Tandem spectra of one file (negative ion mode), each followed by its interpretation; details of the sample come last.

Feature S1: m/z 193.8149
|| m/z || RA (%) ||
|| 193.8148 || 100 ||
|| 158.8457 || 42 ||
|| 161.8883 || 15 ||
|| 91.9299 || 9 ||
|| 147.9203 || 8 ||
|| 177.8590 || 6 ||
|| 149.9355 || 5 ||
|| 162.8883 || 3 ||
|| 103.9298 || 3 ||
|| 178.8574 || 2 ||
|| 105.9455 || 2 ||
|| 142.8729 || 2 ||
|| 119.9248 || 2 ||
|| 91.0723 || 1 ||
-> Reads as inorganic or metal-containing ion. The spectrum may be mixed. It comes off at 30.9 min. CE 21.5.

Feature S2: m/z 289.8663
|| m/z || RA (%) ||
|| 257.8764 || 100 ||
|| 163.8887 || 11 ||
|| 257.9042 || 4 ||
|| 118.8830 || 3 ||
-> Reads as inorganic or metal-containing ion. A better scan would help confirm this. It comes off at 30.9 min. CE 21.5.

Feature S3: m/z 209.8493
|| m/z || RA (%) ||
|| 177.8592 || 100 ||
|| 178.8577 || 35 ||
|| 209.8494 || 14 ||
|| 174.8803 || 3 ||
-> Reads as inorganic or metal-containing ion. It comes off at 31.0 min. CE 21.5.

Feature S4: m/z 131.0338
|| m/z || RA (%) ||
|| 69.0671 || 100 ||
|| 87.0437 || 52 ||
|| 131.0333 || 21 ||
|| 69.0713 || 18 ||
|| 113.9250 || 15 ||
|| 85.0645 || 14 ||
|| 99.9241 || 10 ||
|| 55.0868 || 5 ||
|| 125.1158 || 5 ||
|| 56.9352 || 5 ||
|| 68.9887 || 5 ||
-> Losses from the precursor: CO2 to 87.0437. The spectrum may be mixed. It comes off at 31.0 min. CE 21.5.

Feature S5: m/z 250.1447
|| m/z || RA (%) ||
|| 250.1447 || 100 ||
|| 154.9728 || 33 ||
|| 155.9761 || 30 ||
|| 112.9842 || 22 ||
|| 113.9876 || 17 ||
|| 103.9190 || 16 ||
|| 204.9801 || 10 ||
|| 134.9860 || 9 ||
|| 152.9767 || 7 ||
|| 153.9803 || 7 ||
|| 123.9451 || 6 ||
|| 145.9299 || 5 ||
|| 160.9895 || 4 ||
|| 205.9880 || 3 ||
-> Reads as inorganic or metal-containing ion. The spectrum may be mixed. It comes off at 31.0 min. CE 21.5.

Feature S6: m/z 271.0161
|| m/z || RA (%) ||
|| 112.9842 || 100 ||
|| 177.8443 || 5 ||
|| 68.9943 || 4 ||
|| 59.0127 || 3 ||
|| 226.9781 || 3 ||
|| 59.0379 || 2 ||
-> Reads as inorganic or metal-containing ion. A better scan would help confirm this. It comes off at 31.0 min. CE 21.5.

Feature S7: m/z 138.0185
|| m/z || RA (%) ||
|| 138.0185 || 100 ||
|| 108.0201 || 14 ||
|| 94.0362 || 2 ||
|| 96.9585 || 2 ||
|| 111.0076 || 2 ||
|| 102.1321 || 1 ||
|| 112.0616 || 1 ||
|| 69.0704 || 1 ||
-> Reads as inorganic or metal-containing ion. A better scan would help confirm this. It comes off at 31.0 min. CE 21.5.

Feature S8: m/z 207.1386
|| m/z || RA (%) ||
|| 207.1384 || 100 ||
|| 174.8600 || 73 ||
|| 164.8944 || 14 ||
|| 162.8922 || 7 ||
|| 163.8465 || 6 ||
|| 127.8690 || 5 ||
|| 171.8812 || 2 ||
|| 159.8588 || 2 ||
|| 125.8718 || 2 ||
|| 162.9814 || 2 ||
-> Reads as inorganic or metal-containing ion. The spectrum may be mixed. It comes off at 31.0 min. CE 21.5.

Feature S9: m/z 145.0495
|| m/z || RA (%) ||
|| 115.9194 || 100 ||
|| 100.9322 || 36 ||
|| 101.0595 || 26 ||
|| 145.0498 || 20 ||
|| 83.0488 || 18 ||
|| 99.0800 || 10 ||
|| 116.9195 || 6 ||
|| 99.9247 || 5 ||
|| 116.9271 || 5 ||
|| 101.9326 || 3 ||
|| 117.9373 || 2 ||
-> Reads as inorganic or metal-containing ion. The spectrum may be mixed. It comes off at 31.0 min. CE 21.5.

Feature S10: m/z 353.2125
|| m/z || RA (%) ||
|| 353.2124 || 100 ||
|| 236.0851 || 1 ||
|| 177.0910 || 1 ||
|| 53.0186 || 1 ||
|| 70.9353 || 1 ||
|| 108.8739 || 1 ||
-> Ion formula probably C23H29O3-. A better scan would help confirm this. It comes off at 31.0 min. CE 21.5.

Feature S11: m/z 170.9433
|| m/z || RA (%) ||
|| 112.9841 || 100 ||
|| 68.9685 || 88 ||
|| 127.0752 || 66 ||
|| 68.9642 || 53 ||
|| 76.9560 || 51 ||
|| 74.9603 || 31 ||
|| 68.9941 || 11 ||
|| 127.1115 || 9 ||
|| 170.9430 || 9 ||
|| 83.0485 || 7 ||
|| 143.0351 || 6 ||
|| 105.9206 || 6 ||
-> Reads as inorganic or metal-containing ion. The spectrum may be mixed. It comes off at 31.0 min. CE 21.5.

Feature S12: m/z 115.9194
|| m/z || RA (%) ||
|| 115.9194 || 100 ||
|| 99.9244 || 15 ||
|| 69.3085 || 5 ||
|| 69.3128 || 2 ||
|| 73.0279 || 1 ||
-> Reads as inorganic or metal-containing ion. A better scan would help confirm this. It comes off at 31.0 min. CE 21.5.

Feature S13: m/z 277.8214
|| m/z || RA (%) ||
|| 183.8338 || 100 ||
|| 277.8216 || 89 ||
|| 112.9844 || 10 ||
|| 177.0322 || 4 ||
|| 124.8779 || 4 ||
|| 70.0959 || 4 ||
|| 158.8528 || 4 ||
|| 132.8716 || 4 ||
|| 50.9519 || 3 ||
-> Reads as inorganic or metal-containing ion. It comes off at 31.0 min. CE 21.5.

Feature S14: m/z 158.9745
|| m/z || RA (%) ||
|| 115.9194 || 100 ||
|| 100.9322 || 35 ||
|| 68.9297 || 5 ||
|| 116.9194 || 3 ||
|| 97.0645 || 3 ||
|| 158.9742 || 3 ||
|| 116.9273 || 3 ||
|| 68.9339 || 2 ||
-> Reads as inorganic or metal-containing ion. It comes off at 31.0 min. CE 21.5.

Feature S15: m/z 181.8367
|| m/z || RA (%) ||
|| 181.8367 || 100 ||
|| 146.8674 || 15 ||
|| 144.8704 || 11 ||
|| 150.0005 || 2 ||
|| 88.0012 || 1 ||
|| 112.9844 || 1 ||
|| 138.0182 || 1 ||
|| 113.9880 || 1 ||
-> Reads as inorganic or metal-containing ion. It comes off at 31.0 min. CE 21.5.

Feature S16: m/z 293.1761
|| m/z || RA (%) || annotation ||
|| 236.1052 || 100 || C13H16O4-• ||
|| 260.8777 || 64 ||  ||
|| 221.1544 || 59 || C14H21O2- (loss of C3H4O2) ||
|| 293.1764 || 44 || C17H25O4- (precursor) ||
|| 112.9843 || 14 ||  ||
|| 166.8901 || 8 ||  ||
|| 71.0122 || 8 ||  ||
|| 220.1462 || 7 ||  ||
|| 236.1297 || 5 ||  ||
|| 260.9041 || 4 ||  ||
|| 249.1864 || 3 ||  ||
-> Ion C17H25O4-, likely [M-H]- of C17H26O4; structure open. A better scan would help confirm this. It comes off at 31.0 min. CE 21.5.

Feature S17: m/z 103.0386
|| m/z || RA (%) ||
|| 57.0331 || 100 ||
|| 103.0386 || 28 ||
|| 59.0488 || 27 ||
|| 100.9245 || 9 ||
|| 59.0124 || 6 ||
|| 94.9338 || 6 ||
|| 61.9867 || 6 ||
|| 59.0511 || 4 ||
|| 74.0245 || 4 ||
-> Losses from the precursor: CO2 to 59.0488, CH2O2 to 57.0331. It comes off at 31.1 min. CE 21.5.

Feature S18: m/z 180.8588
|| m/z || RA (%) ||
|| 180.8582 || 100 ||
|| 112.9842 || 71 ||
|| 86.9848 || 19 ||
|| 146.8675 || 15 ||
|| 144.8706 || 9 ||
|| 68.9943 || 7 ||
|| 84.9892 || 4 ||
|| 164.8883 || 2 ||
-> Reads as inorganic or metal-containing ion. The spectrum may be mixed. It comes off at 31.1 min. CE 21.5.

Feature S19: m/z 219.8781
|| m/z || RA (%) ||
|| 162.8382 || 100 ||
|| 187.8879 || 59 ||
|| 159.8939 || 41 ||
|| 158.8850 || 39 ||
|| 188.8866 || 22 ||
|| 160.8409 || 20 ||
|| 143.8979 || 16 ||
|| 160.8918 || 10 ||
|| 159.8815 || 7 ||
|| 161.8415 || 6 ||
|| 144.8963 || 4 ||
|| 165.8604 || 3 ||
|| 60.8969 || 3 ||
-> Reads as inorganic or metal-containing ion. It comes off at 31.1 min. CE 21.5.

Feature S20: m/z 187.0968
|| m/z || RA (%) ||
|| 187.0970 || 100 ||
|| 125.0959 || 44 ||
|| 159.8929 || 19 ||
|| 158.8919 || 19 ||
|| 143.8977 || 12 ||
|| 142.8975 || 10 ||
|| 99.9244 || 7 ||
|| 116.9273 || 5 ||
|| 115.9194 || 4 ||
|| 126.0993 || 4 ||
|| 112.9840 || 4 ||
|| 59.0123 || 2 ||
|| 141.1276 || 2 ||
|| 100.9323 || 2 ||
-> Reads as inorganic or metal-containing ion. A better scan would help confirm this. It comes off at 31.1 min. CE 21.5.

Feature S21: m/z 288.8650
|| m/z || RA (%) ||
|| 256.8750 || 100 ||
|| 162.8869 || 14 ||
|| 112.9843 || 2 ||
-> Reads as inorganic or metal-containing ion. A better scan would help confirm this. It comes off at 31.1 min. CE 21.5.

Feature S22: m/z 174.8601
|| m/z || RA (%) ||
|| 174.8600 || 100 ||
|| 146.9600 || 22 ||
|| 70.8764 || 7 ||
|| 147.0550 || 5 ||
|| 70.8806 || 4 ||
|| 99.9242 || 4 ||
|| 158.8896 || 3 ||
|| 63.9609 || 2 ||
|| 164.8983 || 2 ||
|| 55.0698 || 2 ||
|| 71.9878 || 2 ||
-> Reads as inorganic or metal-containing ion. It comes off at 31.1 min. CE 21.5.

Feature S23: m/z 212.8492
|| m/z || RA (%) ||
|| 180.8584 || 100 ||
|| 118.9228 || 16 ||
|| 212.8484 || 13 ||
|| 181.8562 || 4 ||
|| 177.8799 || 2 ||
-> Reads as inorganic or metal-containing ion. It comes off at 31.1 min. CE 21.5.

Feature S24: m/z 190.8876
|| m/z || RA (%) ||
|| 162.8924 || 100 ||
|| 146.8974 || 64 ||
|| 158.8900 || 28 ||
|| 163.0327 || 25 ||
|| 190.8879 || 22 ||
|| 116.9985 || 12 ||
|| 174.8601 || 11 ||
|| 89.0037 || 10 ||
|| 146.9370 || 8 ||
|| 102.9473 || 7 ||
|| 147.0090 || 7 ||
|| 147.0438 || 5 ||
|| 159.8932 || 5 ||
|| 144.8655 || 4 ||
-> Reads as inorganic or metal-containing ion. The spectrum may be mixed. It comes off at 31.1 min. CE 21.5.

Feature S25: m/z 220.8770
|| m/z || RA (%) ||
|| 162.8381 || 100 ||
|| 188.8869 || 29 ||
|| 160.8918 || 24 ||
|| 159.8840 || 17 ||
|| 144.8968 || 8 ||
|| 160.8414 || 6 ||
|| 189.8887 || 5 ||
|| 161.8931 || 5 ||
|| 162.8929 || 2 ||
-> Reads as inorganic or metal-containing ion. A better scan would help confirm this. The spectrum may be mixed. It comes off at 31.1 min. CE 21.5.

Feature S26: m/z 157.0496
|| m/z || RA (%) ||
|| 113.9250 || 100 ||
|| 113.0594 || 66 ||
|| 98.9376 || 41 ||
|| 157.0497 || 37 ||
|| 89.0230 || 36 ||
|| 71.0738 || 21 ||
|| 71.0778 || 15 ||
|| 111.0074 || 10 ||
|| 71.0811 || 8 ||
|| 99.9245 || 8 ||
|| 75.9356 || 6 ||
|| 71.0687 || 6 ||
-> Reads as inorganic or metal-containing ion. A better scan would help confirm this. The spectrum may be mixed. It comes off at 31.1 min. CE 21.5.

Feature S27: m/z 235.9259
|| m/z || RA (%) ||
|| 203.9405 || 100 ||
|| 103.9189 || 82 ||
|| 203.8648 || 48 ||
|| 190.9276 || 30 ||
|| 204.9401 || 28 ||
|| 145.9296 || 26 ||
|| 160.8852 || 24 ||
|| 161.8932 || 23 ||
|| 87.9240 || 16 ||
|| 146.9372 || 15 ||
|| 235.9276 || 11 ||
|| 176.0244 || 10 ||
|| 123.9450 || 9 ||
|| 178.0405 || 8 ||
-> Reads as inorganic or metal-containing ion. It comes off at 31.1 min. CE 21.5.

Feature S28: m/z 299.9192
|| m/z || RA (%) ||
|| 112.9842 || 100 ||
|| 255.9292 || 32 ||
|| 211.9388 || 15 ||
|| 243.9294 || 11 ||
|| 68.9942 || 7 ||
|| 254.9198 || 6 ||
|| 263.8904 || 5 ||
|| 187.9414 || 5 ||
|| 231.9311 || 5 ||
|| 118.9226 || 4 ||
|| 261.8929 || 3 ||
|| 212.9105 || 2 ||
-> Reads as inorganic or metal-containing ion. It comes off at 31.1 min. CE 21.5.

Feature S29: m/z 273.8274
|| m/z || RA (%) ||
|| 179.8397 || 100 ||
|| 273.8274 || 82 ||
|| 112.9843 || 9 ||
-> Reads as inorganic or metal-containing ion. A better scan would help confirm this. It comes off at 31.2 min. CE 21.5.

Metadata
Source: Solanum lycopersicum
Mass spectrometer: Thermo Q Exactive Plus Orbitrap
Material: roots
Method: C30 reversed phase, negative mode
Extract: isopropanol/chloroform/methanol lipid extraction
Treatment: hypoxia (48 h waterlogging)
Strain: Moneymaker
This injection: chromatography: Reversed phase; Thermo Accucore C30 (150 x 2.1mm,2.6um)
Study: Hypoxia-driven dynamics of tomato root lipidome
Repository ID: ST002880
